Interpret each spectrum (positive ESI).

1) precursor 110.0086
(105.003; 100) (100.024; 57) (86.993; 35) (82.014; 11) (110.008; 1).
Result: Reads as magnesium adduct ion (MgC3H4NO2+). Confidence 0.96. Retention 19 s.

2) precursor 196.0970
(168.065; 100)[C8H10NO3+ (loss of C2H4)] (196.097; 82)[C10H14NO3+ (precursor)] (124.039; 26)[C6H6NO2+ (loss of C4H8O)] (152.057; 10) (152.070; 3) (173.029; 3) (173.012; 2) (191.023; 2) (172.941; 1) (190.952; 1).
Result: Likely formula C10H14NO3 ([M]+, ion C10H14NO3+). Confidence 0.84. Retention 20 s.
Structure candidates for C10H14NO3 [M]+, most likely first: CCOC(=O)c1ccc[n+](CCO)c1 (in silico), p=0.17; CCOC(=O)c1cc[n+](CCO)cc1 (in silico), p=0.04; none of these, p=0.79

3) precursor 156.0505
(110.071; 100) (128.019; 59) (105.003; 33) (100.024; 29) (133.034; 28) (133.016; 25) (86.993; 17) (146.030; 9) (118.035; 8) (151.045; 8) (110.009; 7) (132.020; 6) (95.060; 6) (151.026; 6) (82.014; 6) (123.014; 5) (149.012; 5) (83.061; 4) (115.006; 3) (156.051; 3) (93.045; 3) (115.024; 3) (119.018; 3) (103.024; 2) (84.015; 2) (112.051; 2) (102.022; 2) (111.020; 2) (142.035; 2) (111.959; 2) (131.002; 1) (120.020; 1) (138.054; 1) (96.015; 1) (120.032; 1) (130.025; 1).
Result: Reads as magnesium adduct ion (MgC5H10NO3+). Confidence 0.58. Retention 21 s.

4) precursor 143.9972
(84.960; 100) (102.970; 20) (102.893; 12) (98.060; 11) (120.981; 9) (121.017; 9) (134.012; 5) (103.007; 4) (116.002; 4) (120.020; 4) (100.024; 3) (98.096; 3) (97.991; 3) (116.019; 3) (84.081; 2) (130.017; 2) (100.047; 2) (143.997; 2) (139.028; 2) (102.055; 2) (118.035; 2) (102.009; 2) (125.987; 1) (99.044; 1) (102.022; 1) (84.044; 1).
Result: Reads as inorganic or metal-containing ion. Confidence 0.80. Retention 22 s.

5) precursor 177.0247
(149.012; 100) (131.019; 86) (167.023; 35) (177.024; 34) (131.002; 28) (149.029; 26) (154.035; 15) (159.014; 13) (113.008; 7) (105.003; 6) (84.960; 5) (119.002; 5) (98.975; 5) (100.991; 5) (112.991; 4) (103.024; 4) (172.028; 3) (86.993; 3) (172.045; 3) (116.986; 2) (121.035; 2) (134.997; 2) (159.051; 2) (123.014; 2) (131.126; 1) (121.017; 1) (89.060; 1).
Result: Mass differences fit H2O to 159.014, CO to 149.029, CH2O2 to 131.019. Retention 22 s.

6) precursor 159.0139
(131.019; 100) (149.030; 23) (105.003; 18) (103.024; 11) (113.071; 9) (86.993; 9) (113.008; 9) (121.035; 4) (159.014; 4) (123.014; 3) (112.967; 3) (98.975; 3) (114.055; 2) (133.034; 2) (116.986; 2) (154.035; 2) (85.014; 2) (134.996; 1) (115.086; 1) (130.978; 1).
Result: Mass differences fit CO to 131.019. Retention 22 s.

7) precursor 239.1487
(89.060; 100)[C4H9O2+] (133.086; 37)[C6H13O3+] (170.030; 23) (184.997; 7) (188.040; 7) (143.019; 7) (239.149; 6)[C10H23O6+ (precursor)] (149.012; 5) (216.033; 5) (161.029; 5) (234.045; 5) (175.992; 4) (155.019; 4) (197.006; 4) (185.030; 3) (151.096; 3) (177.112; 3) (173.030; 3) (84.960; 3) (221.007; 2) (152.019; 2) (107.070; 2) (181.046; 2) (195.122; 2) (212.002; 2) (178.996; 2) (221.031; 2) (142.035; 2) (136.075; 2) (87.044; 2) (203.040; 1) (167.020; 1) (131.002; 1) (136.985; 1) (221.079; 1) (106.868; 1).
Result: Tentatively pentaethylene glycol, OCCOCCOCCOCCOCCO or a related isomer (C10H22O6, [M+H]+). Class: Organooxygen compounds. Confidence 0.58. Retention 23 s.
Structure candidates for C10H22O6 [M+H]+, most likely first: pentaethylene glycol, OCCOCCOCCOCCOCCO, p=0.43; none of these, p=0.57

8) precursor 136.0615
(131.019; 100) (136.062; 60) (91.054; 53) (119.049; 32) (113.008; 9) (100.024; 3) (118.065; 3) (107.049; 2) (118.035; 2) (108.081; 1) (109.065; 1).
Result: Ion formula C5H6N5+; adduct and structure open. Much of the strong signal is not assigned to this ion. Retention 23 s.

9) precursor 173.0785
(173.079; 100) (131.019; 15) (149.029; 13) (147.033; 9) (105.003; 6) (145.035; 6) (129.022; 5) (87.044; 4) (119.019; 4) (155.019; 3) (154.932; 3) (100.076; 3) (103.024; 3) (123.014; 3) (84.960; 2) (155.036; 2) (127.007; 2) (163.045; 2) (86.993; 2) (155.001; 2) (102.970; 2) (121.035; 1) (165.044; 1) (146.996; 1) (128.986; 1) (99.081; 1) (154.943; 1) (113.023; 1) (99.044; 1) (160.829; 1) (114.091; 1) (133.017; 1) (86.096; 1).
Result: Best ion formula, uncertain: C6H14NaO4+. This ion alone may not settle the call. Retention 25 s.

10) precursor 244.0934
(113.035; 100)[C4H5N2O2+] (244.093; 84)[C9H14N3O5+ (precursor)] (182.056; 47)[C7H8N3O3+ (loss of C2H6O2)] (200.066; 44)[C7H10N3O4+ (loss of C2H4O)] (156.040; 6)[C5H6N3O3+ (loss of C4H8O2)] (226.083; 3) (198.061; 3) (226.037; 3) (115.086; 2) (203.053; 2) (156.130; 2) (86.096; 2) (170.030; 2) (197.990; 2) (170.811; 2) (216.074; 1).
Result: Best ion formula, uncertain: C9H14N3O5+. This scan alone may not settle the call. Confidence 0.65. Retention 27 s.

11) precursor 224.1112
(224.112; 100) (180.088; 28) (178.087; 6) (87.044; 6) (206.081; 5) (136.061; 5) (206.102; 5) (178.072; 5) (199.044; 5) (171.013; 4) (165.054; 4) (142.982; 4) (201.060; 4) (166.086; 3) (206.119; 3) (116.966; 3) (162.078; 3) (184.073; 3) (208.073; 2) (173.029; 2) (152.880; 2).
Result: Mass differences fit H2O to 206.102. Low-mass fragments fit 87.044 C4H7O2+. Retention 27 s.

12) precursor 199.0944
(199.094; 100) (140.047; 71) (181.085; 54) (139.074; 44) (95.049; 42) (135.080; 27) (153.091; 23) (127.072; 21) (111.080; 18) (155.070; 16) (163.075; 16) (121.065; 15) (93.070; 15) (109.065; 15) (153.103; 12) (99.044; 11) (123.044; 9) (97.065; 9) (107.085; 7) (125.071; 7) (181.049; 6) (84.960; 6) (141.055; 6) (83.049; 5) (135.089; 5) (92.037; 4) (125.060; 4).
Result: Best ion formula, uncertain: C6H11N6O2+. This scan alone may not settle the call. Retention 30 s.

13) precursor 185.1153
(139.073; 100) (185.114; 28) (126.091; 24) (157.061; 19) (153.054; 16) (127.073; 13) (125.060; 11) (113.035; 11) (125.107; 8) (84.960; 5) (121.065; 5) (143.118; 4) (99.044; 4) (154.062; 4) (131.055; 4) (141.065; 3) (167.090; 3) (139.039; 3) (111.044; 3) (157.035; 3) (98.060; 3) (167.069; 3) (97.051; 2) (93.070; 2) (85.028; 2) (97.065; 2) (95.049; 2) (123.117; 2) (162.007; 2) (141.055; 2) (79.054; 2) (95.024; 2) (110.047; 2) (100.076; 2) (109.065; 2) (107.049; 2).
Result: Best ion formula, uncertain: C6H13N6O+. This scan alone may not settle the call. Confidence 0.69. Retention 31 s.
Structure candidates for C6H12N6O [M+H]+, most likely first: 2-N-(ethoxymethyl)-1,3,5-triazine-2,4,6-triamine, CCOCNc1nc(N)nc(N)n1, p=0.31; none of these, p=0.69

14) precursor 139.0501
(121.040; 100)[C6H5N2O+ (loss of H2O)] (139.050; 25)[C6H7N2O2+ (precursor)] (93.045; 6)[C5H5N2+ (loss of CH2O2)] (95.060; 3) (97.065; 3) (97.051; 3) (93.070; 3) (111.080; 2) (111.044; 1).
Result: [M+H]+ of C6H6N2O2, probably Urocanic acid, O=C(O)C=Cc1cnc[nH]1. Class: Azoles. Confidence 0.79. Retention 32 s.
Structure candidates for C6H6N2O2 [M+H]+, most likely first: Urocanic acid, O=C(O)C=Cc1cnc[nH]1, p=0.79; none of these, p=0.21

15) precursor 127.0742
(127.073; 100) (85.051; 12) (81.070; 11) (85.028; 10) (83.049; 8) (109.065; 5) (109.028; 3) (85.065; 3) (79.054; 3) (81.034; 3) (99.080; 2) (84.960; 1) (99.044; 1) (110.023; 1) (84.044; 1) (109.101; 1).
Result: Mass differences fit H2O to 109.065, C2H2O to 85.065, C3H6 to 85.028, C2H6O to 81.034. Low-mass fragments fit 109.065 C7H9O+, 99.080 C6H11O+, 99.044 C5H7O2+, 85.065 C5H9O+, 85.028 C4H5O2+, 83.049 C5H7O+, 81.070 C6H9+, 81.034 C5H5O+, 79.054 C6H7+. Retention 33 s.

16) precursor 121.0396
(121.040; 100)[C6H5N2O+ (precursor)] (93.045; 32)[C5H5N2+ (loss of CO)] (104.057; 3) (93.070; 1) (84.960; 1) (91.054; 1) (95.049; 1) (94.073; 1).
Result: Likely formula C6H4N2O ([M+H]+, ion C6H5N2O+). Confidence 0.83. Retention 34 s.

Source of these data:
Species named by the depositors: Homo sapiens
Mass spectrometer: Q Exactive
Preparation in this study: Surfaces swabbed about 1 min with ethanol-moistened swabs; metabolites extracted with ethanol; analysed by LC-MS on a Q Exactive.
Setting: house
Extract: ethanol
Material: surface swab
Study: Homechem LCMS data
Repository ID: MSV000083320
